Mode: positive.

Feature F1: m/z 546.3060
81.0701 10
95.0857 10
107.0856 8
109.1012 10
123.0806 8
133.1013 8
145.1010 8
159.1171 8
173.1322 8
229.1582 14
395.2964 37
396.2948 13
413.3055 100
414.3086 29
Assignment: Tentative composition C27H48NO8S+. Retention 253 s.

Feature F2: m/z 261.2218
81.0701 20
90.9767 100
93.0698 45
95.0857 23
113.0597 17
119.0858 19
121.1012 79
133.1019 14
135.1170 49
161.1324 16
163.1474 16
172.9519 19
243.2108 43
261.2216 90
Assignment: The ion is C18H29O+. Retention 254 s.
Annotated peaks: 81.0701 = C6H9+ | 93.0698 = C7H9+ | 95.0857 = C7H11+ | 119.0858 = C9H11+ | 133.1019 = C10H13+ | 135.1170 = C10H15+ | 161.1324 = C12H17+ | 163.1474 = C12H19+ | 243.2108 = C18H27+ | 261.2216 = C18H29O+ (precursor)

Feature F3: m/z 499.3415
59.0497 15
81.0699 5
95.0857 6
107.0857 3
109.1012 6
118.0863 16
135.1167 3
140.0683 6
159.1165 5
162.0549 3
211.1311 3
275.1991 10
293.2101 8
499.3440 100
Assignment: Tentative composition C31H47O5+. A better scan would help confirm this. Retention 254 s.
Annotated peaks: 59.0497 = C3H7O+ | 81.0699 = C6H9+ | 95.0857 = C7H11+ | 107.0857 = C8H11+ | 109.1012 = C8H13+ | 135.1167 = C10H15+ | 159.1165 = C12H15+ | 275.1991 = C18H27O2+ | 293.2101 = C18H29O3+ | 499.3440 = C31H47O5+ (precursor)

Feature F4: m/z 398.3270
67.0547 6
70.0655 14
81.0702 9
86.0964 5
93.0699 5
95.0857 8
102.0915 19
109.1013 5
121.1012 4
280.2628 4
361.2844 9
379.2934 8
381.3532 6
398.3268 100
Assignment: Tentative composition C23H44NO4+. A better scan would help confirm this. Retention 256 s.
Annotated peaks: 67.0547 = C5H7+ | 70.0655 = C4H8N+ | 81.0702 = C6H9+ | 86.0964 = C5H12N+ | 93.0699 = C7H9+ | 95.0857 = C7H11+ | 102.0915 = C5H12NO+ | 109.1013 = C8H13+ | 280.2628 = C18H34NO+ | 398.3268 = C23H44NO4+ (precursor)

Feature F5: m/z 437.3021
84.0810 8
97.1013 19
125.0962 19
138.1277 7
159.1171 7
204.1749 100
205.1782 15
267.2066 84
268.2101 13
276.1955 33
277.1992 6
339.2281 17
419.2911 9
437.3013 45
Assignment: Tentative composition C24H41N2O5+. Retention 256 s.
Annotated peaks: 84.0810 = C5H10N+ | 97.1013 = C7H13+ | 125.0962 = C8H13O+ | 138.1277 = C9H16N+ | 159.1171 = C12H15+ | 204.1749 = C14H22N+ | 267.2066 = C15H27N2O2+ | 276.1955 = C17H26NO2+ | 339.2281 = C18H31N2O4+ | 419.2911 = C24H39N2O4+ | 437.3013 = C24H41N2O5+ (precursor)

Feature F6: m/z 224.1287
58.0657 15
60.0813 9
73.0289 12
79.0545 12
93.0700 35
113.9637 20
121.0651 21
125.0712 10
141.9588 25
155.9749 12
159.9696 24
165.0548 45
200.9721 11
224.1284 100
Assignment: Tentative composition C12H18NO3+. Retention 256 s.
Annotated peaks: 58.0657 = C3H8N+ | 60.0813 = C3H10N+ | 73.0289 = C3H5O2+ | 79.0545 = C6H7+ | 93.0700 = C7H9+ | 121.0651 = C8H9O+ | 165.0548 = C9H9O3+ | 224.1284 = C12H18NO3+ (precursor)

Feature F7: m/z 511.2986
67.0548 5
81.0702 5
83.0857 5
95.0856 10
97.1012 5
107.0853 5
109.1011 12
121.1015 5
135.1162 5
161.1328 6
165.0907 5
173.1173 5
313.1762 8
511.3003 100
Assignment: Low-mass fragments fit 161.1328 C12H17+, 135.1162 C10H15+, 109.1011 C8H13+, 107.0853 C8H11+, 97.1012 C7H13+, 95.0856 C7H11+, 83.0857 C6H11+, 81.0702 C6H9+, 67.0548 C5H7+. Retention 256 s.

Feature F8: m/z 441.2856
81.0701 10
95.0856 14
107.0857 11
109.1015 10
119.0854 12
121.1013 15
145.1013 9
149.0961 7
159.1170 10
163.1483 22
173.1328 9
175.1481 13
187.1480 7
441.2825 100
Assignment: Tentative composition C24H41O7+. This ion alone may not settle the call. Retention 257 s.
Annotated peaks: 81.0701 = C6H9+ | 95.0856 = C7H11+ | 107.0857 = C8H11+ | 109.1015 = C8H13+ | 119.0854 = C9H11+ | 145.1013 = C11H13+ | 149.0961 = C10H13O+ | 159.1170 = C12H15+ | 163.1483 = C12H19+ | 173.1328 = C13H17+ | 175.1481 = C13H19+ | 187.1480 = C14H19+ | 441.2825 = C24H41O7+ (precursor)

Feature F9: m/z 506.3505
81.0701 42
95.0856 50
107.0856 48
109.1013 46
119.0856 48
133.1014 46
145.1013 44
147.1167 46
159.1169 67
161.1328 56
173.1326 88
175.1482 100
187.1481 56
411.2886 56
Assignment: Ion C29H48NO6+, likely [M+NH4]+ of C29H44O6; structure open. Retention 258 s.
Structure candidates for C29H44O6 [M+NH4]+, most likely first: CC1(C)CCC2(C(=O)O)CCC3=C(CCC4C3(C)CCC3C4(C)CC(O)C(O)C3(C)C(=O)O)C2C1, p=0.24 | CC1(C)CC2C3=CCC4C(C)(CC(=O)O)C(C(C)(C)C(=O)O)CCC4(C)C3(C)CCC2(C(=O)O)C1, p=0.04 | other, p=0.72
Annotated peaks: 81.0701 = C6H9+ | 95.0856 = C7H11+ | 107.0856 = C8H11+ | 109.1013 = C8H13+ | 119.0856 = C9H11+ | 133.1014 = C10H13+ | 145.1013 = C11H13+ | 147.1167 = C11H15+ | 159.1169 = C12H15+ | 161.1328 = C12H17+ | 173.1326 = C13H17+ | 175.1482 = C13H19+ | 187.1481 = C14H19+ | 411.2886 = C27H39O3+

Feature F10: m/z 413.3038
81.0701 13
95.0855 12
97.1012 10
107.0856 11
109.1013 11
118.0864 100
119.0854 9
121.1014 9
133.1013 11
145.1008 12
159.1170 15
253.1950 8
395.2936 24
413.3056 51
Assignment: The ion is C27H41O3+. Likely class: Steroids and steroid derivatives. Retention 258 s.
Structure candidates for C27H40O3 [M+H]+, most likely first: Calcipotriol, C=C1C(=CC=C2CCCC3(C)C2CCC3C(C)C=CC(O)C2CC2)CC(O)CC1O, p=0.10 | other, p=0.90
Annotated peaks: 81.0701 = C6H9+ | 95.0855 = C7H11+ | 97.1012 = C7H13+ | 107.0856 = C8H11+ | 109.1013 = C8H13+ | 119.0854 = C9H11+ | 133.1013 = C10H13+ | 145.1008 = C11H13+ | 159.1170 = C12H15+ | 253.1950 = C19H25+ | 395.2936 = C27H39O2+ | 413.3056 = C27H41O3+ (precursor)

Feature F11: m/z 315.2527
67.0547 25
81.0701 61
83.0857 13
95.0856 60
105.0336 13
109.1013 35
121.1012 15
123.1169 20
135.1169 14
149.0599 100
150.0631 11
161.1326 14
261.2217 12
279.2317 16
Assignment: Ion C18H35O4+, likely [M+H]+ of C18H34O4; structure open. Retention 259 s.
Structure candidates for C18H34O4 [M+H]+, most likely first: 18-hydroxy-(9,10)-epoxy-octadecanoate, O=C(O)CCCCCCCC1OC1CCCCCCCCO, p=0.10 | other, p=0.90
Annotated peaks: 67.0547 = C5H7+ | 81.0701 = C6H9+ | 83.0857 = C6H11+ | 95.0856 = C7H11+ | 105.0336 = C7H5O+ | 109.1013 = C8H13+ | 123.1169 = C9H15+ | 135.1169 = C10H15+ | 161.1326 = C12H17+ | 261.2217 = C18H29O+ | 279.2317 = C18H31O2+

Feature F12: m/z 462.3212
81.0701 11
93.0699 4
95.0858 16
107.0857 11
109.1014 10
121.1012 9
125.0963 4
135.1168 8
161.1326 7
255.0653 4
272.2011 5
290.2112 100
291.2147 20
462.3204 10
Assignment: Tentative composition C27H44NO5+. Retention 259 s.
Annotated peaks: 81.0701 = C6H9+ | 93.0699 = C7H9+ | 95.0858 = C7H11+ | 107.0857 = C8H11+ | 109.1014 = C8H13+ | 125.0963 = C8H13O+ | 135.1168 = C10H15+ | 161.1326 = C12H17+ | 272.2011 = C18H26NO+ | 290.2112 = C18H28NO2+ | 462.3204 = C27H44NO5+ (precursor)

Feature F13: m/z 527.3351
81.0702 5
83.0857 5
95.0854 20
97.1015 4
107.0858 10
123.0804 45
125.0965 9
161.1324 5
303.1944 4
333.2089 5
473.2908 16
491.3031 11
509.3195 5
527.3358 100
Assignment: Tentative composition C30H48NaO6+. This ion alone may not settle the call. Retention 259 s.
Annotated peaks: 81.0702 = C6H9+ | 83.0857 = C6H11+ | 95.0854 = C7H11+ | 97.1015 = C7H13+ | 107.0858 = C8H11+ | 123.0804 = C8H11O+ | 125.0965 = C8H13O+ | 161.1324 = C12H17+ | 527.3358 = C30H48NaO6+ (precursor)

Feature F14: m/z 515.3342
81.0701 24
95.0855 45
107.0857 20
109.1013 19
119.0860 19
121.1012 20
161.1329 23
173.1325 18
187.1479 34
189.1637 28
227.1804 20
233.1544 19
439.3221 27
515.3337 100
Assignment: Tentative composition C31H47O6+. A better scan would help confirm this. Retention 260 s.
Annotated peaks: 81.0701 = C6H9+ | 95.0855 = C7H11+ | 107.0857 = C8H11+ | 109.1013 = C8H13+ | 119.0860 = C9H11+ | 161.1329 = C12H17+ | 173.1325 = C13H17+ | 187.1479 = C14H19+ | 189.1637 = C14H21+ | 227.1804 = C17H23+ | 233.1544 = C15H21O2+ | 439.3221 = C29H43O3+ | 515.3337 = C31H47O6+ (precursor)

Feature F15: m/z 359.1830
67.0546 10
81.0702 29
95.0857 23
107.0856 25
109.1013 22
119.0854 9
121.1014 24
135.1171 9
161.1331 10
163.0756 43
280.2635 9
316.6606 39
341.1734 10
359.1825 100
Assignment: Ion C19H28NaO5+, likely [M+Na]+ of C19H28O5; structure open. Retention 261 s.
Annotated peaks: 67.0546 = C5H7+ | 81.0702 = C6H9+ | 95.0857 = C7H11+ | 107.0856 = C8H11+ | 109.1013 = C8H13+ | 119.0854 = C9H11+ | 135.1171 = C10H15+ | 161.1331 = C12H17+ | 163.0756 = C10H11O2+ | 341.1734 = C19H26NaO4+ | 359.1825 = C19H28NaO5+ (precursor)

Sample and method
Sample origin: Mus musculus
MS platform: Q Exactive
Preparation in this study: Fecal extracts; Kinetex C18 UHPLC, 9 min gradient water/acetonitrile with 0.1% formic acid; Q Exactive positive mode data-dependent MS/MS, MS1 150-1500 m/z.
Sample: method: C18 UHPLC, Q Exactive, positive mode; strain: C57BL/6N; material: feces
Study: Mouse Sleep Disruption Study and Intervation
Keywords: Sleep Disruption
